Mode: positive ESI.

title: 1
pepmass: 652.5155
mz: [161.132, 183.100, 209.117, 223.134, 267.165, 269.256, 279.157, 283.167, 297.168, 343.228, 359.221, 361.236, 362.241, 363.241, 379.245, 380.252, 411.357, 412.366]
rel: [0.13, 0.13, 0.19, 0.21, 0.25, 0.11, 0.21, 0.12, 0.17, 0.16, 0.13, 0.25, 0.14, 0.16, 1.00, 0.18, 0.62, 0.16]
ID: By mass alone: 161.132 C12H17+. No formula scored well. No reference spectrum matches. Elutes at 546 s.

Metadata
Mass spectrometer: maXis
Study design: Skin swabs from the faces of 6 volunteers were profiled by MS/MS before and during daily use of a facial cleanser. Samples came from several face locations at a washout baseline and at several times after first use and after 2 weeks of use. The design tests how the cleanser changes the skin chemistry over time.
Run type: blank
Data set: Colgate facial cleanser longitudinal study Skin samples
